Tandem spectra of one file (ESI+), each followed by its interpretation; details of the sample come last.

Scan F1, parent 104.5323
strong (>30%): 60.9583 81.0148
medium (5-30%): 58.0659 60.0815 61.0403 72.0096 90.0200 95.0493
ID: No annotation. Eluted at 361 s.

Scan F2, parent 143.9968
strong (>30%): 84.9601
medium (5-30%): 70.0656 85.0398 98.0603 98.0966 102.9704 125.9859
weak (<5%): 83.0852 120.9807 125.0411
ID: Probably not a sample metabolite as such: calcium adduct ion, CaC4H5N2Na+. This scan alone may not settle the call. Confidence 0.77. Eluted at 362 s.

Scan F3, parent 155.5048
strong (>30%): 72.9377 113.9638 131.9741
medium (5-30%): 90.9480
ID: Likely inorganic or metal-containing ion. Confidence 0.80. Eluted at 362 s.

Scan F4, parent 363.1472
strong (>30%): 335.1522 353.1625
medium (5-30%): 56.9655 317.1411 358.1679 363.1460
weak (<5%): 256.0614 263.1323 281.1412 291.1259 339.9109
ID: Losses from the precursor: CO to 335.1522, CH2O2 to 317.1411. Eluted at 363 s.

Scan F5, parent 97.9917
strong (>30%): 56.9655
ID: Likely inorganic or metal-containing ion. This scan alone may not settle the call. Confidence 0.62. Eluted at 363 s.

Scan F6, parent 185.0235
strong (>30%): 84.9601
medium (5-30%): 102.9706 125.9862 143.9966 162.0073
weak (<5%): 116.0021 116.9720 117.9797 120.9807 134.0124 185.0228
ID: Probably not a sample metabolite as such: calcium adduct ion, CaC5H9N2O3+. Confidence 0.93. Eluted at 366 s.

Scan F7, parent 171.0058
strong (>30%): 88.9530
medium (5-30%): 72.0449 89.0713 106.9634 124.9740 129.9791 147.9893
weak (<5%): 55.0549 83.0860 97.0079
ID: Composition C8H4NaO3+; not identified further. This ion alone may not settle the call. Much of the strong signal is not assigned to this ion. Eluted at 367 s.

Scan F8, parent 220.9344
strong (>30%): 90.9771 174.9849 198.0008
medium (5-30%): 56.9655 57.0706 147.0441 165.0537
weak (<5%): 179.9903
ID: Likely inorganic or metal-containing ion. Confidence 0.80. Eluted at 368 s.

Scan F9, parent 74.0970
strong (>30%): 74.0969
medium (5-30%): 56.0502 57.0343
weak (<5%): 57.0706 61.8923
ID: Tentative composition C4H12N+. Eluted at 369 s.

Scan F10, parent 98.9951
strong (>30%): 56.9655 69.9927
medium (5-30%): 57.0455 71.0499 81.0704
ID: Likely inorganic or metal-containing ion. This scan alone may not settle the call. Confidence 0.77. Eluted at 371 s.

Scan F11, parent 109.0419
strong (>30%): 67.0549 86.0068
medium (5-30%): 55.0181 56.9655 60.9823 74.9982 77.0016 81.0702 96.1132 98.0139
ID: Not annotated. Eluted at 373 s.

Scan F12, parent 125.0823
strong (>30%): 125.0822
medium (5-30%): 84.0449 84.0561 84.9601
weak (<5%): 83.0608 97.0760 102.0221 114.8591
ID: Composition C5H9N4+; not identified further. Eluted at 373 s.

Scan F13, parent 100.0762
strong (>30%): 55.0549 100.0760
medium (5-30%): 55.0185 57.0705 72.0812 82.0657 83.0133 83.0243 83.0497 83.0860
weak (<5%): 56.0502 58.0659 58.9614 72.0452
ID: Likely formula C5H9NO ([M+H]+, ion C5H10NO+). Confidence 0.72. Eluted at 373 s.
Peaks:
  m/z 55.0185 C3H3O+ (C2H7N lost)
  m/z 55.0549 C4H7+ (CH3NO lost)
  m/z 56.0502 C3H6N+ (C2H4O lost)
  m/z 57.0705 C4H9+ (HNCO lost)
  m/z 58.0659 C3H8N+ (C2H2O lost)
  m/z 72.0452 C3H6NO+ (C2H4 lost)
  m/z 72.0812 C4H10N+ (CO lost)
  m/z 82.0657 C5H8N+ (H2O lost)
  m/z 83.0497 C5H7O+ (NH3 lost)
  m/z 100.0760 C5H10NO+ precursor

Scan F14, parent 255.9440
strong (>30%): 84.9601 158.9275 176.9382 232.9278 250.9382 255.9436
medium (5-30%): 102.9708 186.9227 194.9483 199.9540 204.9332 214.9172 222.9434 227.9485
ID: Likely inorganic or metal-containing ion. Confidence 0.80. Eluted at 375 s.

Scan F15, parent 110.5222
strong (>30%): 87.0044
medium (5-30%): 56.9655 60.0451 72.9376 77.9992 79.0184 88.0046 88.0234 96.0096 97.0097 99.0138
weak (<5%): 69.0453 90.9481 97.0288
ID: No confident match or formula. Eluted at 376 s.

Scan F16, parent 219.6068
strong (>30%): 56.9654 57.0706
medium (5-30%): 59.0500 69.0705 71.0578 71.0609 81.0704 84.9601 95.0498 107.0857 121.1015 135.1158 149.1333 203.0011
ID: Unknown. Eluted at 376 s.

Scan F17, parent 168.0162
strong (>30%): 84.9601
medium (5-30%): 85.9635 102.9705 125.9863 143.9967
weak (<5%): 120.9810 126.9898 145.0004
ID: Likely inorganic or metal-containing ion. Confidence 0.80. Eluted at 377 s.

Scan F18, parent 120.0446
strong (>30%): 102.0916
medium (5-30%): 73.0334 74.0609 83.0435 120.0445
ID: Tentative composition C7H6NO+. Eluted at 377 s.

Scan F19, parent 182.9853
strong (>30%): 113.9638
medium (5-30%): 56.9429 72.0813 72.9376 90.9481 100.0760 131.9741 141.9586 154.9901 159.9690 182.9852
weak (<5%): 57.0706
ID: Likely inorganic or metal-containing ion. Confidence 0.80. Eluted at 378 s.

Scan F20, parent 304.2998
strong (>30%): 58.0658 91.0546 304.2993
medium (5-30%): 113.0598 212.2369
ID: Tentatively Benzododecinium, CCCCCCCCCCCC[N+](C)(C)Cc1ccccc1 or a related isomer (C21H38N, [M]+). Confidence 0.63. Eluted at 378 s.
Structure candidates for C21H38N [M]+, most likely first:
  Benzododecinium, CCCCCCCCCCCC[N+](C)(C)Cc1ccccc1, p=63%
  none of these, p=37%
Peaks:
  m/z 58.0658 C3H8N+
  m/z 91.0546 C7H7+
  m/z 212.2369 C14H30N+ (C7H8 lost)
  m/z 304.2993 C21H38N+ precursor

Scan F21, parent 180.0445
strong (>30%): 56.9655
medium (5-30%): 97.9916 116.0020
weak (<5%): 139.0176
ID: Probably not a sample metabolite as such: calcium adduct ion, CaC6H10N3O+. Confidence 0.59. Eluted at 379 s.

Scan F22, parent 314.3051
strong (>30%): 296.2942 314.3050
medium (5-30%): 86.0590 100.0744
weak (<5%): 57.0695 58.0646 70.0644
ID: Likely formula C19H39NO2 ([M+H]+, ion C19H40NO2+). Confidence 0.88. Eluted at 379 s.
Peaks:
  m/z 57.0695 C4H9+
  m/z 296.2942 C19H38NO+ (H2O lost)
  m/z 314.3050 C19H40NO2+ precursor

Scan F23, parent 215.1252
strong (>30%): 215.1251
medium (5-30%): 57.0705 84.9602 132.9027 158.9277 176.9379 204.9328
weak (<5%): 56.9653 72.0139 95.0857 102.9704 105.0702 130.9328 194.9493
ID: Likely inorganic or metal-containing ion. Confidence 0.80. Eluted at 379 s.

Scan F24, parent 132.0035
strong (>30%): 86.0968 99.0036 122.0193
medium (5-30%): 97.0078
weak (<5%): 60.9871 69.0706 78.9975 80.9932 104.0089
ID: Probably not a sample metabolite as such: magnesium adduct ion, MgC4H5O2Na+. Confidence 0.94. Eluted at 379 s.

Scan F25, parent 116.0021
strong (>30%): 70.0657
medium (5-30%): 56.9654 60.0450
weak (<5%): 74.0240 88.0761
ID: No annotation. Eluted at 380 s.

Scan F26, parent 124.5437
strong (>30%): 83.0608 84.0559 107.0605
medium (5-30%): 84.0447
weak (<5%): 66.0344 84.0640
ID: Unassigned. Eluted at 380 s.

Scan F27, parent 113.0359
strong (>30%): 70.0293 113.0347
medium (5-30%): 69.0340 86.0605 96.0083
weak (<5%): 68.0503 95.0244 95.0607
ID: Tentatively Uracil, O=c1cc[nH]c(=O)[nH]1 (C4H4N2O2, [M+H]+). Confidence 0.52. Eluted at 383 s.
Structure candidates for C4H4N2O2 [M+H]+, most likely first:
  Uracil, O=c1cc[nH]c(=O)[nH]1, p=52%
  none of these, p=48%
Peaks:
  m/z 70.0293 C3H4NO+ (HNCO lost)
  m/z 95.0244 C4H3N2O+ (H2O lost)
  m/z 96.0083 C4H2NO2+ (NH3 lost)
  m/z 113.0347 C4H5N2O2+ precursor

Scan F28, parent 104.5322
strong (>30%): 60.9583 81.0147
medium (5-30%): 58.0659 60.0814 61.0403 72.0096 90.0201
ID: Unknown. Eluted at 383 s.

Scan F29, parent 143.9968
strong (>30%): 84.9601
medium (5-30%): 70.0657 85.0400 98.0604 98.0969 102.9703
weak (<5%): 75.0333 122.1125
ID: Likely inorganic or metal-containing ion. This scan alone may not settle the call. Confidence 0.70. Eluted at 383 s.

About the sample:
Acquired on: Q Exactive Plus
Preparation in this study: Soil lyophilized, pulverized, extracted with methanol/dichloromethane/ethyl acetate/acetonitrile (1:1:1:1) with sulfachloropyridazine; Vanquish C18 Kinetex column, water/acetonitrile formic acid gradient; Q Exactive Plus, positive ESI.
Sample: material: backyard soil; setting: city: Norman; method: C18 reverse phase, positive mode, Q Exactive Plus; extract: methanol/dichloromethane/ethyl acetate/acetonitrile 1:1:1:1; state: OK
Study: Universtiy of Oklahoma USA soils 2019
